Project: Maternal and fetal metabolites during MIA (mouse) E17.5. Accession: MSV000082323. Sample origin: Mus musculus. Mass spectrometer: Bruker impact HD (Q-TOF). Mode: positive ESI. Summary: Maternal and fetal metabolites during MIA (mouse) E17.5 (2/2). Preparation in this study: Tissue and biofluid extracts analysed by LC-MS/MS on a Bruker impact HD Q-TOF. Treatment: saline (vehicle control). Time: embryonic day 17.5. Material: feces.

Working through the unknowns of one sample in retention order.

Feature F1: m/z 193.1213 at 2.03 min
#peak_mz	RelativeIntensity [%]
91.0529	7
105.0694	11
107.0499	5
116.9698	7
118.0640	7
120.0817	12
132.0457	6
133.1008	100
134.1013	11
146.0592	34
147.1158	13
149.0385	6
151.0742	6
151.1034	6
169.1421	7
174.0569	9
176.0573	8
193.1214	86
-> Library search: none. No formula scored well. Losses from the precursor: CH2O2 to 147.1158, C2H4O2 to 133.1008. Small ions: 147.1158 C11H15+, 133.1008 C10H13+, 118.0640 C8H8N+, 105.0694 C8H9+.

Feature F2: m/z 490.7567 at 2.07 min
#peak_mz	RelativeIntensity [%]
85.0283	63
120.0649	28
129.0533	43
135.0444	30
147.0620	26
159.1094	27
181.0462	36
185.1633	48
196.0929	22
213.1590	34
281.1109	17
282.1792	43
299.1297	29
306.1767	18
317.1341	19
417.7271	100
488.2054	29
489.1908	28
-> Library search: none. No formula scored well. Small ions: 120.0649 C4H10NO3+, 85.0283 C4H5O2+.

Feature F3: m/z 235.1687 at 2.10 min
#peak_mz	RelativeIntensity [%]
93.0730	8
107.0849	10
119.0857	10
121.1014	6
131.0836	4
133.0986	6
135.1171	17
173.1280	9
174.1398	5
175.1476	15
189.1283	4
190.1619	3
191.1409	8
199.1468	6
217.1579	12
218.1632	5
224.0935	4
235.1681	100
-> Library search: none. No formula scored well. Losses from the precursor: H2O to 217.1579, 2 H2O to 199.1468, C2H4O2 to 175.1476. Small ions: 135.1171 C10H15+, 121.1014 C9H13+, 119.0857 C9H11+, 107.0849 C8H11+.

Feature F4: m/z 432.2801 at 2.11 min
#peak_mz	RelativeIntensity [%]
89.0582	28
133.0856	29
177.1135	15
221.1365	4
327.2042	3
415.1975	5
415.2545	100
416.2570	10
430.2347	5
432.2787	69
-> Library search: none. No formula scored well. Small ions: 133.0856 C6H13O3+. Possible markers: 133.0856 (polyethylene glycol unit).

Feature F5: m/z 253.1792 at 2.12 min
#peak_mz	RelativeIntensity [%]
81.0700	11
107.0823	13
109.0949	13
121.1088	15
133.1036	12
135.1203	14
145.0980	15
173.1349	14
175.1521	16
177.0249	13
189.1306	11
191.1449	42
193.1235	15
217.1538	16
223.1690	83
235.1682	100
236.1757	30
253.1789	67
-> The ion is C15H25O3+.

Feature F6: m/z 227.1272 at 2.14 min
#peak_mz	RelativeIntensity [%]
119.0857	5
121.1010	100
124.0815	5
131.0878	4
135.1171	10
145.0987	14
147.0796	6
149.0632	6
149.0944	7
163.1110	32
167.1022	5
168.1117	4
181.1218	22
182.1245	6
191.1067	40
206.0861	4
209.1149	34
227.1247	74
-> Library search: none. No formula scored well. Losses from the precursor: 2 H2O to 191.1067, CH2O2 to 181.1218, CH2O2 + H2O to 163.1110. Small ions: 163.1110 C11H15O+, 135.1171 C10H15+, 121.1010 C9H13+, 119.0857 C9H11+.

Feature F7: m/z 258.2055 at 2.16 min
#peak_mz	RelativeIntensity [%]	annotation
75.8986	1
81.0707	2
86.1006	1
99.0781	2
121.0617	1
169.0268	1
205.1216	1
213.1083	2
219.9964	1
222.1834	11	C14H24NO+ (loss of 2 H2O)
223.1340	4
223.1908	1
230.7876	1
240.1218	1
240.1948	26	C14H26NO2+ (loss of H2O)
241.1949	4
245.0332	1
258.2055	100	C14H28NO3+ precursor
-> Likely formula C14H27NO3 ([M+H]+, ion C14H28NO3+).

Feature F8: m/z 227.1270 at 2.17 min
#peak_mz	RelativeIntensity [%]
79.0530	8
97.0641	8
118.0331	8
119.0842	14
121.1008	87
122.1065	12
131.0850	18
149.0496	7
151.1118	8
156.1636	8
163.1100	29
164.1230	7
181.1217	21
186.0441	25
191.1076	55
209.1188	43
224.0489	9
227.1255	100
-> The ion is C12H19O4+.

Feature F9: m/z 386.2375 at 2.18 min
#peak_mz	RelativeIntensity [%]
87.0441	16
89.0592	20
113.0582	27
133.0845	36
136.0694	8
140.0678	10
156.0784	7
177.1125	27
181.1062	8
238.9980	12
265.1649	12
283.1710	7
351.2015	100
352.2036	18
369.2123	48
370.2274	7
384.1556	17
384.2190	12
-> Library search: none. No formula scored well. Small ions: 89.0592 C4H9O2+, 87.0441 C4H7O2+. Possible markers: 89.0592 (polyethylene glycol unit).

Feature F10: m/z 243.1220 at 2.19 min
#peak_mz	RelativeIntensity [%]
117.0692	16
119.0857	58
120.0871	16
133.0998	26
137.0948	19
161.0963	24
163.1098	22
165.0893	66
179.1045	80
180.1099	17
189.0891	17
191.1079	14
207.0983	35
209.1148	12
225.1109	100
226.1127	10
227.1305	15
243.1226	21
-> The ion is C12H19O5+. Another ion of the same compound would help confirm this.

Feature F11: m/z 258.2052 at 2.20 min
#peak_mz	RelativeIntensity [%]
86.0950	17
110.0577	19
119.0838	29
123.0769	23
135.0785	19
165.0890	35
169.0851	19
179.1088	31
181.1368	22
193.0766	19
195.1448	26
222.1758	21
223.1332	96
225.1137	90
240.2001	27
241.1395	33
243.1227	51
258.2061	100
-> The ion is C14H28NO3+. This scan alone may not settle the call. Much of the strong signal is not assigned to this ion.

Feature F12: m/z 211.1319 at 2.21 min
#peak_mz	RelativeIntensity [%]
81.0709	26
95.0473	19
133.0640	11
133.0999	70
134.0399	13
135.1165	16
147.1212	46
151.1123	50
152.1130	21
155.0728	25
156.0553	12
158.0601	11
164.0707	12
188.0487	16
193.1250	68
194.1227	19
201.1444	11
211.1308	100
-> The ion is C12H19O3+.

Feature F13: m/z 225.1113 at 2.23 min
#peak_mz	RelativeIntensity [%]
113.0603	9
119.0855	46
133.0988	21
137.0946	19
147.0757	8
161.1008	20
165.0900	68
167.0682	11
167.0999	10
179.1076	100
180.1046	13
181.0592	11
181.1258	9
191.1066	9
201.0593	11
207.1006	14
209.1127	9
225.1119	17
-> The ion is C12H17O4+.

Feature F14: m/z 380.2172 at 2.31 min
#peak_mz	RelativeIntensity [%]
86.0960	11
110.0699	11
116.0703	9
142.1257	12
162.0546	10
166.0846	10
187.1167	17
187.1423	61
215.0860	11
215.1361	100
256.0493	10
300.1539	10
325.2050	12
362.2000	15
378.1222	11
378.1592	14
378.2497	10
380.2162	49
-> Ion formula probably C19H30N3O5+. Much of the strong signal is not assigned to this ion.

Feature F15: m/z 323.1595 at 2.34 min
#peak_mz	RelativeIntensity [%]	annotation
107.0495	11	C7H7O+
114.0648	7
124.0741	26
136.0738	12
151.1119	7	C10H15O+
156.0778	9
164.0705	61	C9H10NO2+
165.0745	11
182.0802	100	C9H12NO3+
183.0823	10
250.0951	6
275.0728	8
276.2152	6
288.2060	10
303.2009	6
304.2007	6
321.1324	9
321.2040	6
-> Likely formula C16H22N2O5 ([M+H]+, ion C16H23N2O5+).
Candidates for C16H22N2O5 [M+H]+, with the chance of each: CC(C)(C)NC(=O)COC(=O)CN1C(=O)C2CC=CCC2C1=O, p=0.09 | CCC(C)NC(=O)COC(=O)CN1C(=O)C2CC=CCC2C1=O, p=0.06 | other, p=0.85

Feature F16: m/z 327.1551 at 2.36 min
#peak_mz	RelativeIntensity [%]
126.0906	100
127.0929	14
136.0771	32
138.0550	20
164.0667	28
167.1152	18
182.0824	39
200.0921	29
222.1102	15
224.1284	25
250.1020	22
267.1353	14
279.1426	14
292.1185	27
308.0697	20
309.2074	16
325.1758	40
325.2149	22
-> The ion is C15H23N2O6+. This scan alone may not settle the call.

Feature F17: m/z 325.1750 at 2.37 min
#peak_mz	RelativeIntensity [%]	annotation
83.0852	5	C6H11+
126.0902	100	C7H12NO+
127.0943	9
136.0743	12	C8H10NO+
137.0585	5	C8H9O2+
164.0698	10	C9H10NO2+
165.0534	4	C9H9O3+
182.0805	18	C9H12NO3+
183.0638	4
200.0927	9
291.1367	4
308.1501	3
323.1162	3
323.1996	7
325.1726	35	C16H25N2O5+ precursor
-> Ion formula probably C16H25N2O5+. The call may need more than this one scan.

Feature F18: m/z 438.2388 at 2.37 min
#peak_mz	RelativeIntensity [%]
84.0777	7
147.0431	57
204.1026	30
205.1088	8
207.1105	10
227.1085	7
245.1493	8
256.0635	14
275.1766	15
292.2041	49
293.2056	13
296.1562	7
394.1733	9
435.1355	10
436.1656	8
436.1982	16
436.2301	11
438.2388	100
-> Tentatively Dicoumaroyl Spermidine, O=C(C=Cc1ccc(O)cc1)NCCCCNCCCNC(=O)C=Cc1ccc(O)cc1 (C25H31N3O4, [M+H]+).

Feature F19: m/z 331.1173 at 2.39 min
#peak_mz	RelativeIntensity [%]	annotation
121.0667	8
123.0431	25	C7H7O2+
137.0583	5	C8H9O2+
149.0592	100	C9H9O2+
150.0620	4
161.0592	26	C10H9O2+
162.0616	5
165.0557	8
225.0904	4	C15H13O2+
239.1037	4
295.0980	11
296.1013	5
313.1055	51	C18H17O5+ (loss of H2O)
314.1123	7
315.1104	4
329.1632	6
329.2280	5
331.1169	59	C18H19O6+ precursor
-> Ion formula probably C18H19O6+. This scan alone may not settle the call.

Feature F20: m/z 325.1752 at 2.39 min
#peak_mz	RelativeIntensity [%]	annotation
83.0866	9
109.0669	7
123.0449	7
126.0912	100	C7H12NO+
127.0918	15
136.0759	14	C8H10NO+
139.0359	7
164.0697	15	C9H10NO2+
165.0562	11	C12H7N+•
182.0788	42
183.0608	13
184.0663	7
200.0508	7
200.0949	20
265.1125	8
277.0695	8
281.1360	7	C15H21O5+ (loss of CH4N2)
323.2003	21
-> Ion formula probably C16H25N2O5+. The call may need more than this one scan.

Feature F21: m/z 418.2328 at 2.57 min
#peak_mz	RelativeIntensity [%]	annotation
86.0981	6
130.0613	5
166.0833	7
193.1005	9	C15H13+
194.1033	6	C8H12N5O+
275.1329	5
293.1495	23	C16H17N6+
294.1189	6
294.1563	89	C16H18N6+•
295.1642	7	C16H19N6+
296.1655	7
298.1028	5
311.1668	6
398.1920	5
407.7232	5
416.1832	10
416.2732	8
418.2330	100	C23H28N7O+ precursor
-> Ion formula probably C23H28N7O+. This scan alone may not settle the call.
Candidates for C23H27N7O [M+H]+, with the chance of each: O=C1NCC2(CCCC2)n2c1cc1cnc(Nc3ccc(N4CCCCC4)cn3)nc12, p=0.11 | other, p=0.89

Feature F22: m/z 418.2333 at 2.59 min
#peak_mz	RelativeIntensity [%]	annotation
116.0679	5
123.0551	4	C6H7N2O+
145.1038	4
167.0887	5
175.0865	7	C10H11N2O+
207.1248	7
220.0898	4
264.1458	5
267.1212	5	C13H13N7+•
276.1416	9
293.1512	13
294.1566	47	C16H18N6+•
295.1621	5
330.1349	4	C19H16N5O+ (loss of C4H12N2)
394.1207	6
416.2195	11
416.6967	4
418.2327	100	C23H28N7O+ precursor
-> Ion formula probably C23H28N7O+.

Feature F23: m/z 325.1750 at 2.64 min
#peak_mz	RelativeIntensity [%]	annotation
126.0888	5
136.0751	19	C8H10NO+
137.0741	4
164.0697	49	C9H10NO2+
182.0805	100	C9H12NO3+
183.0809	8
189.1027	3
291.1914	4
323.1396	3
323.2197	4
-> Ion formula probably C16H25N2O5+. Another ion of the same compound would help confirm this.

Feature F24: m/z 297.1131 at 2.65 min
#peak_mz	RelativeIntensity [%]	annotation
84.0674	5
107.0485	18	C7H7O+
123.0397	5
129.0702	6	C10H9+
133.0631	13
135.0803	7	C9H11O+
137.1308	5
149.0588	8	C9H9O2+
163.0706	6
165.0434	5
177.0533	100	C10H9O3+
178.0557	10
194.1170	7
258.1234	5
261.0834	6
295.1154	8
295.2082	6
297.1106	67	C18H17O4+ precursor
-> Ion formula probably C18H17O4+. This scan alone may not settle the call.

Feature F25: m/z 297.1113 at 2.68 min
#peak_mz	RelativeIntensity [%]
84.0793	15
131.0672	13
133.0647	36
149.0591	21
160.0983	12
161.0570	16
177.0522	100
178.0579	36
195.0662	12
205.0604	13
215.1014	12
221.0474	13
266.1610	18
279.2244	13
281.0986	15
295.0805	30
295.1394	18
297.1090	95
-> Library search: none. No formula scored well.
